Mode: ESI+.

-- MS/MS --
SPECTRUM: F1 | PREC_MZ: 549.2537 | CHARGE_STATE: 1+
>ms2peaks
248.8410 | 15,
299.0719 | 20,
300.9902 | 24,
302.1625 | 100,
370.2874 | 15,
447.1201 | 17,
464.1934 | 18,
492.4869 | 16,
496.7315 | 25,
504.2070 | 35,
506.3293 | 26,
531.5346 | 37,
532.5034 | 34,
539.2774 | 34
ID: Ion formula C25H41O13+; adduct and structure open. This scan alone may not settle the call. Some main peaks are unassigned, so the spectrum may be mixed. tR 43.0 min. CE 35.

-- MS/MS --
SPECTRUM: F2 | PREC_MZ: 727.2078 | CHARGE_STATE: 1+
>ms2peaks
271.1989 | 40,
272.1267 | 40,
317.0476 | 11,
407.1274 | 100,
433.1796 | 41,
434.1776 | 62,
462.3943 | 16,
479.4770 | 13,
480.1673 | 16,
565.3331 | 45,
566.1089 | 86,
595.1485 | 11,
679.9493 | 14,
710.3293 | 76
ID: Ion formula probably C32H39O19+. tR 43.2 min. CE 35.

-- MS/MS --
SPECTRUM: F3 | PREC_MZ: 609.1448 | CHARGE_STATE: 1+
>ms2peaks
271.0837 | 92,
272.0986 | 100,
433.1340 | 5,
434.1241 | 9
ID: Ion formula C27H29O16+; adduct and structure open. This scan alone may not settle the call. Some main peaks are unassigned, so the spectrum may be mixed. tR 42.7 min. CE 35.

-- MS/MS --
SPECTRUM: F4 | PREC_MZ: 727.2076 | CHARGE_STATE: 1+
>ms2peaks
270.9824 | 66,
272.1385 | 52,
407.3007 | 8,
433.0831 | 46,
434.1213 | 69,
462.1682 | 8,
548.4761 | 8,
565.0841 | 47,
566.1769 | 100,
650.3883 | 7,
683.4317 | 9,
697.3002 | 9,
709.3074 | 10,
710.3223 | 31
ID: Ion formula probably C32H39O19+. This scan alone may not settle the call. Estimated probability 0.80. tR 43.1 min. CE 35.
Peak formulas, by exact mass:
  566.1769 = C30H30O11+•
  565.0841 = C24H21O16+
  434.1213 = C21H22O10+•
  433.0831 = C13H21O16+

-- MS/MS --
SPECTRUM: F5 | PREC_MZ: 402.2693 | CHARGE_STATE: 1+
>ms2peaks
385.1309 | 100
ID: Ion formula C17H40NO9+; adduct and structure open. This scan alone may not settle the call. Some main peaks are unassigned, so the spectrum may be mixed. tR 42.6 min. CE 35.

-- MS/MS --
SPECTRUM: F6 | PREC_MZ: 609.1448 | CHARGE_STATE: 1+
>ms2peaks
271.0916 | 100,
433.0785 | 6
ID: Ion formula probably C27H29O16+. This scan alone may not settle the call. Some main peaks are unassigned, so the spectrum may be mixed. tR 42.6 min. CE 35.

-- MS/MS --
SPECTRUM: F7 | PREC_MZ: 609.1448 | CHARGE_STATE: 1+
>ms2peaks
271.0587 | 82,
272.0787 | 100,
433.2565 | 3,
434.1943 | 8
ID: Ion formula probably C27H29O16+. This scan alone may not settle the call. Some main peaks are unassigned, so the spectrum may be mixed. tR 42.7 min. CE 35.

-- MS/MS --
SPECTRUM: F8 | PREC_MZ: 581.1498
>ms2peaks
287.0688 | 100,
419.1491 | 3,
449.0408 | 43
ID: Ion formula probably C26H29O15+. This scan alone may not settle the call. The spectrum may be mixed. tR 43.2 min. CE 35.

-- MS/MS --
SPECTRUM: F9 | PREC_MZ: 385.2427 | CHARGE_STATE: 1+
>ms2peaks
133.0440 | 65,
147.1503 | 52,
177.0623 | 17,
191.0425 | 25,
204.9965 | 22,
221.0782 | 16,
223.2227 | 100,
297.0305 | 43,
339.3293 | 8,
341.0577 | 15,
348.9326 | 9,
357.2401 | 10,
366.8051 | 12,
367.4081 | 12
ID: Ion formula C17H37O9+; adduct and structure open. This ion alone may not settle the call. Some main peaks are unassigned, so the spectrum may be mixed. tR 42.7 min. CE 35.

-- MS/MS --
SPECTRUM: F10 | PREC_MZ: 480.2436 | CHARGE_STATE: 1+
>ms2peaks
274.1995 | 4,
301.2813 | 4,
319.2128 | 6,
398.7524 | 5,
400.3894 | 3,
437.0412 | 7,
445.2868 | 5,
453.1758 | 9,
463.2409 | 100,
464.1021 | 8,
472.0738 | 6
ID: Candidate ion formulas, none certain: C21H38NO11+ (score 0.24, explains 33%). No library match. tR 43.1 min. CE 35.

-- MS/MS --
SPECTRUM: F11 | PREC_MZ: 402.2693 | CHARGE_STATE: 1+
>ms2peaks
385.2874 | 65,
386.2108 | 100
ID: Ion formula C17H40NO9+; adduct and structure open. This scan alone may not settle the call. Some main peaks are unassigned, so the spectrum may be mixed. tR 42.7 min. CE 35.

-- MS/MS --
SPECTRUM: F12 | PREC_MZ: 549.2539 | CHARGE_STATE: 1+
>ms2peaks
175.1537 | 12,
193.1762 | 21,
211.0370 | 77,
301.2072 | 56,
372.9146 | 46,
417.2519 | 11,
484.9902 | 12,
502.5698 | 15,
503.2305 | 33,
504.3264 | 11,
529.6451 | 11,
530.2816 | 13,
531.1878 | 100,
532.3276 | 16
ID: Ion formula C25H41O13+; adduct and structure open. This scan alone may not settle the call. Some main peaks are unassigned, so the spectrum may be mixed. tR 43.0 min. CE 35.

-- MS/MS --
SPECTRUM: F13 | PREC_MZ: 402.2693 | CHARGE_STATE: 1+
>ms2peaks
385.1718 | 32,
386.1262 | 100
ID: Ion formula C17H40NO9+; adduct and structure open. This scan alone may not settle the call. Some main peaks are unassigned, so the spectrum may be mixed. tR 42.7 min. CE 35.

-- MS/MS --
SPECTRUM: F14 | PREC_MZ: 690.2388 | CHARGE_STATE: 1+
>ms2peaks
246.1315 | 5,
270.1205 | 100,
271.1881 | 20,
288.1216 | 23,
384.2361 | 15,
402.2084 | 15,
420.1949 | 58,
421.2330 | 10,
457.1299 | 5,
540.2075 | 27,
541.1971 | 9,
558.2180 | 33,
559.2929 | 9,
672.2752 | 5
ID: Ion formula C33H40NO15+; adduct and structure open. This scan alone may not settle the call. tR 43.1 min. CE 35.

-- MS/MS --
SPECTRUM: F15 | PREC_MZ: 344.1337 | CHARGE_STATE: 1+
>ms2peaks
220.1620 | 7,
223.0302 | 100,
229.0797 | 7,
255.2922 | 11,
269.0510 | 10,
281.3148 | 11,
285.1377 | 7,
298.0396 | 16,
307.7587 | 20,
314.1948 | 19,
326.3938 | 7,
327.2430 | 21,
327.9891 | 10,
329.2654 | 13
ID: Ion formula C15H22NO8+; adduct and structure open. This scan alone may not settle the call. tR 42.9 min. CE 35.

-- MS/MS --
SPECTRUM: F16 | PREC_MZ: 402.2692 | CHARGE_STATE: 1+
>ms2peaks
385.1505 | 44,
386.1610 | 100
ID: Ion formula C17H40NO9+; adduct and structure open. This scan alone may not settle the call. Some main peaks are unassigned, so the spectrum may be mixed. tR 42.8 min. CE 35.

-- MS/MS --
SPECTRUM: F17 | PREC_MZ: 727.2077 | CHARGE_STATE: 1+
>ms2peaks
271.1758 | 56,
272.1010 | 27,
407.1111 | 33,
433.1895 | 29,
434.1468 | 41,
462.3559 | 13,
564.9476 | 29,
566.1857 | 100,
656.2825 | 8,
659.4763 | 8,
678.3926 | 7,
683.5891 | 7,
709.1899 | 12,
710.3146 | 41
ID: Ion formula probably C32H39O19+. This scan alone may not settle the call. tR 43.1 min. CE 35.

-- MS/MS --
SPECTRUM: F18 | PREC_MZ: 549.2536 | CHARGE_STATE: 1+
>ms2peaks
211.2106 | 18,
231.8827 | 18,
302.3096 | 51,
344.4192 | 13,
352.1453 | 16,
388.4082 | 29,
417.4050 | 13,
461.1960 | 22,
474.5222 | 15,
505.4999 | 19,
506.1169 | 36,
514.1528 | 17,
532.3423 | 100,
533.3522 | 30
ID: Ion formula C25H41O13+; adduct and structure open. This scan alone may not settle the call. Some main peaks are unassigned, so the spectrum may be mixed. tR 43.1 min. CE 35.

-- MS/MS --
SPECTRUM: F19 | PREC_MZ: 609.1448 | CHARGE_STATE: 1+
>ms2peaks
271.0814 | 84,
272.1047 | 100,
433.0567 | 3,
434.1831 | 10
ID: C27H29O16+; most likely C27H28O16 as [M+H]+. No structure assigned. This scan alone may not settle the call. Estimated probability 0.92. tR 42.7 min. CE 35.
Candidates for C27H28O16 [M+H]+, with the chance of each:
  0.09 O=C(O)C1OC(Oc2cc(O)c3c(=O)cc(-c4ccc(OC5OC(CO)C(O)C(O)C5O)cc4)oc3c2)C(O)C(O)C1O (in silico)
  0.05 O=C(O)C1OC(Oc2ccc(-c3cc(=O)c4c(O)cc(OC5OC(CO)C(O)C(O)C5O)cc4o3)cc2)C(O)C(O)C1O (in silico)
  0.86 something else
Peak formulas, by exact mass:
  272.1047 = C16H16O4+•
  271.0814 = C12H15O7+

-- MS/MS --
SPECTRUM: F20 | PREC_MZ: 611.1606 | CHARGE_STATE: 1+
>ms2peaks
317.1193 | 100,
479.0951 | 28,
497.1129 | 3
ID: Ion formula C27H31O16+; adduct and structure open. This scan alone may not settle the call. tR 43.2 min. CE 35.

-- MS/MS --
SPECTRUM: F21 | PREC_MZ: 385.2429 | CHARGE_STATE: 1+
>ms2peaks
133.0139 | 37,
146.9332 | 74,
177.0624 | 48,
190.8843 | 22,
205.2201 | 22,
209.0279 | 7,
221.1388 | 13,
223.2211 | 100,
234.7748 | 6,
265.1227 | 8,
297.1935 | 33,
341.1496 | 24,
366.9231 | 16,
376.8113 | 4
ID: Ion formula C17H37O9+; adduct and structure open. This ion alone may not settle the call. Some main peaks are unassigned, so the spectrum may be mixed. tR 42.7 min. CE 35.

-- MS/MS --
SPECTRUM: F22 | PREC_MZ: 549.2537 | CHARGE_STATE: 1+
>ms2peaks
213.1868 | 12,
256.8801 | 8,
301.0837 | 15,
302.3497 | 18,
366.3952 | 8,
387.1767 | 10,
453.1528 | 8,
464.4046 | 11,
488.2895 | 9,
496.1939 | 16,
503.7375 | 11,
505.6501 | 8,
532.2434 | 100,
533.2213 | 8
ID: Ion formula C25H41O13+; adduct and structure open. This scan alone may not settle the call. Some main peaks are unassigned, so the spectrum may be mixed. tR 43.0 min. CE 35.

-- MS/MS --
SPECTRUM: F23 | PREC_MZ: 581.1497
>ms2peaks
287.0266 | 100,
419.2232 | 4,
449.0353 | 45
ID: Ion formula probably C26H29O15+. This scan alone may not settle the call. The spectrum may be mixed. tR 43.2 min. CE 35.

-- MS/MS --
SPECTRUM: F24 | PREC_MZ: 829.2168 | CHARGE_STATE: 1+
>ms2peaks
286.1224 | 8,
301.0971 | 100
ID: Ion formula probably C39H41O20+. This scan alone may not settle the call. Some main peaks are unassigned, so the spectrum may be mixed. tR 42.9 min. CE 35.

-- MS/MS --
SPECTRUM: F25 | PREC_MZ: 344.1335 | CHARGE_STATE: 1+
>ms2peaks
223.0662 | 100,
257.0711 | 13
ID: Ion formula C15H22NO8+; adduct and structure open. This scan alone may not settle the call. Some main peaks are unassigned, so the spectrum may be mixed. tR 42.7 min. CE 35.

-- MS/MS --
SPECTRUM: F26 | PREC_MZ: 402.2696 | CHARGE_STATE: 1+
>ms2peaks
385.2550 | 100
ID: Ion formula C17H40NO9+; adduct and structure open. This scan alone may not settle the call. Some main peaks are unassigned, so the spectrum may be mixed. tR 42.6 min. CE 35.

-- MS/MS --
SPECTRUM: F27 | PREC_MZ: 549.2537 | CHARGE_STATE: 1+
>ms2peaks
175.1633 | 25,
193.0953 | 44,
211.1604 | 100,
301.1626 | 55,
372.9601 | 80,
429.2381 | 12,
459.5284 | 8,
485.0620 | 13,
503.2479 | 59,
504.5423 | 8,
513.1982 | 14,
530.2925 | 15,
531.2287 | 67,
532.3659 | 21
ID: Ion formula C25H41O13+; adduct and structure open. This scan alone may not settle the call. Some main peaks are unassigned, so the spectrum may be mixed. tR 43.0 min. CE 35.

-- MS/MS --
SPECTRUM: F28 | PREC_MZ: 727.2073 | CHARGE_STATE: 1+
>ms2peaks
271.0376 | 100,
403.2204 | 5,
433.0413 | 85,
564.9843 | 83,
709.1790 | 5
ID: Ion formula probably C32H39O19+. This scan alone may not settle the call. tR 43.0 min. CE 35.

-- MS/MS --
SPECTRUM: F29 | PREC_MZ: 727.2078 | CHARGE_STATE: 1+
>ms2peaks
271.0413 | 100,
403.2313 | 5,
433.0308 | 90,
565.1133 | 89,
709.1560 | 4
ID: Ion formula probably C32H39O19+. This scan alone may not settle the call. tR 43.0 min. CE 35.

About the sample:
Listed for the study as a whole: Petroselinum crispum, blank sample
Instrument: LTQ-FT (Thermo Fisher Scientific)
This injection: organism: Petroselinum crispum; tissue: shoot; cultivar: Paramount; treatment: greenhouse grown, 34S labeled
Study: LC-MS analysis of parsley
Repository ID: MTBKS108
